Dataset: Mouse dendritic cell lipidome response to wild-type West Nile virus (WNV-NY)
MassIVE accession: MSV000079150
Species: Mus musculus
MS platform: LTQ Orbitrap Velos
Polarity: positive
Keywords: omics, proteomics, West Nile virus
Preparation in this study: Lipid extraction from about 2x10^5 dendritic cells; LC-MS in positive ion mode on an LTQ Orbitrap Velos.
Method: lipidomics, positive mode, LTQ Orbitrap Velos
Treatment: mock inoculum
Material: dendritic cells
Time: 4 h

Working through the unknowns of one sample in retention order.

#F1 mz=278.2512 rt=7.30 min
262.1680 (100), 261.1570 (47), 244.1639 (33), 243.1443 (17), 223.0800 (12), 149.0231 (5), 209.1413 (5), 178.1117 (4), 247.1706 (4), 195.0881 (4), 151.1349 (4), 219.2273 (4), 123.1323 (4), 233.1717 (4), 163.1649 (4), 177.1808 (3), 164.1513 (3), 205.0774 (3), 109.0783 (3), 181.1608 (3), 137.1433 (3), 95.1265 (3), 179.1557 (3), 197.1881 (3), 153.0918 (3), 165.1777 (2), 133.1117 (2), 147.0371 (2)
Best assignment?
Ion formula probably C18H32NO+. This scan alone may not settle the call. Much of the strong signal is not assigned to this ion.

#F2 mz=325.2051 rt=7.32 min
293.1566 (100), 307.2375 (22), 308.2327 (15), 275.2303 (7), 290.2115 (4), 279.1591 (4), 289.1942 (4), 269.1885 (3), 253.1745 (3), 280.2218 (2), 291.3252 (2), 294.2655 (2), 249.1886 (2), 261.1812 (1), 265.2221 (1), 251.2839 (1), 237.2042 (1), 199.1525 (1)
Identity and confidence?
The ion is C18H29O5+. This scan alone may not settle the call. Much of the strong signal is not assigned to this ion.

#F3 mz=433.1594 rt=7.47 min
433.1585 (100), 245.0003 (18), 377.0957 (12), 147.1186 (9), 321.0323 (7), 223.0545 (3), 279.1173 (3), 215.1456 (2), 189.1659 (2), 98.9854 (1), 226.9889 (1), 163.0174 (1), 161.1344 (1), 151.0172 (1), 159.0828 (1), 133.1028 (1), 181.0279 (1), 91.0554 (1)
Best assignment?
Neutral losses: C4H8 to 377.0957. Low-mass fragments fit 161.1344 C12H17+, 147.1186 C11H15+.

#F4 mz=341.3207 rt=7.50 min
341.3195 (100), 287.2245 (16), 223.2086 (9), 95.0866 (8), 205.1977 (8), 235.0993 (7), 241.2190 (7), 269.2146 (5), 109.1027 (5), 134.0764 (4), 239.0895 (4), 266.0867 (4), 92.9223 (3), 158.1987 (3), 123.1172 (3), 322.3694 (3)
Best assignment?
Low-mass fragments fit 109.1027 C8H13+, 95.0866 C7H11+.

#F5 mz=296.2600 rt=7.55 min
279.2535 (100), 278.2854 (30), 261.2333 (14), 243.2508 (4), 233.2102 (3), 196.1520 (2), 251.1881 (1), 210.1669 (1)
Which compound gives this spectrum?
The ion is C18H34NO2+. This scan alone may not settle the call.

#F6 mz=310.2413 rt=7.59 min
310.2391 (100, precursor), 293.2147 (58, C18H29O3+ (NH3 lost)), 275.2036 (45, C18H27O2+ (H2O + NH3 lost)), 247.2081 (37, C17H27O+ (CH5NO2 lost)), 292.2301 (18, C18H30NO2+ (H2O lost)), 265.2190 (15, C17H29O2+ (CH3NO lost)), 149.0976 (13, C10H13O+), 127.1130 (8, C8H15O+), 274.1329 (8), 135.1181 (5, C10H15+), 109.1022 (5, C8H13+), 147.1190 (5, C11H15+), 179.1450 (4, C12H19O+), 125.0973 (4, C8H13O+), 293.1884 (4), 121.1028 (4, C9H13+), 128.1080 (4, C7H14NO+), 166.1247 (4, C10H16NO+), 95.0864 (4, C7H11+), 177.1297 (4, C12H17O+), 257.1932 (4, C18H25O+ (2 H2O + NH3 lost)), 123.1185 (4, C9H15+), 229.1968 (4, C17H25+ (CH7NO3 lost)), 139.0770 (3, C8H11O2+), 165.1275 (3), 195.1379 (3), 163.1128 (3, C11H15O+), 156.1032 (3, C8H14NO2+)
Which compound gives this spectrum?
Ion formula probably C18H32NO3+. This scan alone may not settle the call.

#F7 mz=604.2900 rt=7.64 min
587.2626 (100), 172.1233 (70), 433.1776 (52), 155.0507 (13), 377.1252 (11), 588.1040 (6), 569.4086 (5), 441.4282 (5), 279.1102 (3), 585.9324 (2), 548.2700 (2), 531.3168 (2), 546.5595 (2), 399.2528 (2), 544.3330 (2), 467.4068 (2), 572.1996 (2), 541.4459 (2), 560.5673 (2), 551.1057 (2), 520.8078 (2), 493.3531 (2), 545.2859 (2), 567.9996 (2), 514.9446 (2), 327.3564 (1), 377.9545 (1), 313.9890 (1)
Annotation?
Neutral losses: NH3 to 587.2626. Formula candidates: C30H42N3O10+ (score 0.22, explains 65%); C26H48NNaO11P+ (score 0.09, explains 68%).

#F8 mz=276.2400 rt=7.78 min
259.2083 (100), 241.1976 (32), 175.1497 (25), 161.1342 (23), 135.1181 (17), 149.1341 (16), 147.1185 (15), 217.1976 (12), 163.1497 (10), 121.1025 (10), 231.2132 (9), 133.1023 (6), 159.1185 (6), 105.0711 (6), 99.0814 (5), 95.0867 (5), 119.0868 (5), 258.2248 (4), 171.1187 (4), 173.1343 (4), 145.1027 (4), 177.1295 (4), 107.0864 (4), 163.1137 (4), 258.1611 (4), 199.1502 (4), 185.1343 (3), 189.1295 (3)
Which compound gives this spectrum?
No annotation.

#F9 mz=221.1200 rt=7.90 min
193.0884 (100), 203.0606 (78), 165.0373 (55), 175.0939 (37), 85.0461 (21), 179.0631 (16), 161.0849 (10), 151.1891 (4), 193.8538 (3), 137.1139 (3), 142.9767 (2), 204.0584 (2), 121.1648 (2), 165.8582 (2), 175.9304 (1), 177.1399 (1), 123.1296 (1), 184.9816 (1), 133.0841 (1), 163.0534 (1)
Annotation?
The ion is C13H17O3+. This scan alone may not settle the call. Much of the strong signal is not assigned to this ion.

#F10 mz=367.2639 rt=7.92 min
209.1669 (100, C12H21N2O+), 170.1194 (100, C9H16NO2+), 290.2142 (75, C18H28NO2+ (C2H7NO2 lost)), 192.1402 (71, C12H18NO+), 307.2412 (59, C18H31N2O2+ (C2H4O2 lost)), 153.0924 (20, C9H13O2+), 367.2621 (20, precursor), 152.1083 (17, C9H14NO+), 107.0870 (13, C8H11+), 325.1387 (11), 142.1241 (9, C8H16NO+), 135.0818 (9, C9H11O+), 125.0968 (8, C8H13O+), 349.2909 (6), 277.1816 (5, C17H25O3+ (C3H10N2O lost)), 164.1086 (5, C10H14NO+), 138.1278 (5), 313.2050 (5), 213.8983 (4), 334.2922 (4), 125.0227 (4), 349.2173 (4), 248.7814 (4), 286.1234 (4)
Annotation?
Ion formula probably C20H35N2O4+.

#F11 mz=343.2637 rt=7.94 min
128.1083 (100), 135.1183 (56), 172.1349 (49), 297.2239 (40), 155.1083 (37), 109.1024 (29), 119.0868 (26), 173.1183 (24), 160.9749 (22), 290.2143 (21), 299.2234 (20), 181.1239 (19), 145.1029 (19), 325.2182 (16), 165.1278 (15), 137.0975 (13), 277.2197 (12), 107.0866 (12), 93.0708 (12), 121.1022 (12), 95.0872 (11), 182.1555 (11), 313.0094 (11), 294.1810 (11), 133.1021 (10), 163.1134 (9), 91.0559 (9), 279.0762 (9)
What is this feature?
Neutral losses: C2H6O to 297.2239. Low-mass fragments fit 145.1029 C11H13+, 135.1183 C10H15+, 133.1021 C10H13+, 121.1022 C9H13+, 119.0868 C9H11+, 109.1024 C8H13+, 107.0866 C8H11+, 95.0872 C7H11+, 93.0708 C7H9+, 91.0559 C7H7+. Formula candidates: C18H35N2O4+ (score 0.08, explains 81%).

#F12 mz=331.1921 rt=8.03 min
331.1917 (100, precursor), 274.1208 (31, C14H19NaO4+•), 275.1285 (18, C14H20NaO4+ (C4H8 lost)), 175.0174 (9), 98.9854 (4), 108.0456 (4), 303.1966 (3, C17H28NaO3+ (CO lost)), 231.0807 (3), 275.0712 (2), 233.1171 (2, C12H18NaO3+ (C6H10O lost)), 201.0909 (2, C11H14NaO2+), 313.2195 (1), 101.0609 (1), 259.0970 (1), 227.0509 (1)
Best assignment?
Ion formula probably C18H28NaO4+.

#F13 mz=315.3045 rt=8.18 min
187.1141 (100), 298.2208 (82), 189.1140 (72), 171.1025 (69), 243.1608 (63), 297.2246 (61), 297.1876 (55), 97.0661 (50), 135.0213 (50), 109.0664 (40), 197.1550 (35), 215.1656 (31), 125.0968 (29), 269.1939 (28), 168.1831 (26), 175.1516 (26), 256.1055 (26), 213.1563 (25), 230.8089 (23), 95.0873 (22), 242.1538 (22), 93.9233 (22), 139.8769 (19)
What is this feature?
Low-mass fragments fit 109.0664 C7H9O+, 95.0873 C7H11+.

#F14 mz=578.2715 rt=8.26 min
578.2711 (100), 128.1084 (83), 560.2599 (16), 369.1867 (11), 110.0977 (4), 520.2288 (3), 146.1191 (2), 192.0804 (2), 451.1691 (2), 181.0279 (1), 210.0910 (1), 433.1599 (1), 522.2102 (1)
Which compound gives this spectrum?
Neutral losses: H2O to 560.2599. Formula candidates: C33H41NO6P+ (score 0.82, explains 100%). If C33H41NO6P+: main product ions: 560.2599 C33H39NO5P+, 128.1084 C7H14NO+, 110.0977 C7H12N+.

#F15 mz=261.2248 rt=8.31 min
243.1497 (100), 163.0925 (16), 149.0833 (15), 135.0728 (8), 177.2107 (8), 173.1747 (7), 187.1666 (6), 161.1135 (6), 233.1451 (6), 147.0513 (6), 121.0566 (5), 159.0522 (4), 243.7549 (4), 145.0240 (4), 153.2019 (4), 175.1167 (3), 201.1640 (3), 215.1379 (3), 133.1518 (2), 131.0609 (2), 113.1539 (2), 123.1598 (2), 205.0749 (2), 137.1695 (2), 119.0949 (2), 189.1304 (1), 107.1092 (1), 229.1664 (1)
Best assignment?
The ion is C18H29O+. This scan alone may not settle the call. Much of the strong signal is not assigned to this ion.

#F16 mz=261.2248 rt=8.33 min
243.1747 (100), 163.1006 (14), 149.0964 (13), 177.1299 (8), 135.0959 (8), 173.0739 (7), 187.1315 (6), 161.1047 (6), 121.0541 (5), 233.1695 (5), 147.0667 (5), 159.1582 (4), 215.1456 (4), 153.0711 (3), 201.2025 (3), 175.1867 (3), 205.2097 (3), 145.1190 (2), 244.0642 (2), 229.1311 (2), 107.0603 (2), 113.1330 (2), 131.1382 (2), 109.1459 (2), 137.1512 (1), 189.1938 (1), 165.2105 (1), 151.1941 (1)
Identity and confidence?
The ion is C18H29O+. This scan alone may not settle the call. Much of the strong signal is not assigned to this ion.

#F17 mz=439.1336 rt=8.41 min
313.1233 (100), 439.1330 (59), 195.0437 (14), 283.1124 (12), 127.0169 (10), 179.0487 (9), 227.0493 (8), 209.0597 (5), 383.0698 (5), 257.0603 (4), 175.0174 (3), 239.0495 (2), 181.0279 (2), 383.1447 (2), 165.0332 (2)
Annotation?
Formula candidates: C24H24O6P+ (score 0.40, explains 100%).

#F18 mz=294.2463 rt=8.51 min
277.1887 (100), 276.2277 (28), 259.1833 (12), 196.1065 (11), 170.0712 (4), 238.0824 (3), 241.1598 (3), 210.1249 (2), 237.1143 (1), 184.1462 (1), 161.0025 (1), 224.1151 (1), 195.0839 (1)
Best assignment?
The ion is C18H32NO2+. This scan alone may not settle the call. Much of the strong signal is not assigned to this ion.

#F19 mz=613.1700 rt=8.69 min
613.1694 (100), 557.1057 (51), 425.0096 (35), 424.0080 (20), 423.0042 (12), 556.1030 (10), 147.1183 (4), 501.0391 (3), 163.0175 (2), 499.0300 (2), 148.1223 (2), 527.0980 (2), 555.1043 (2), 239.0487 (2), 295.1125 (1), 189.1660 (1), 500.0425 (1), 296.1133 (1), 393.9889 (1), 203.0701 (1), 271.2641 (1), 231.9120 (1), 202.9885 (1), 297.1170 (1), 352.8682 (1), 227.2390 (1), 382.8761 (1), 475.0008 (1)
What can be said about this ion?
Neutral losses: C4H8 to 557.1057. Low-mass fragments fit 147.1183 C11H15+.
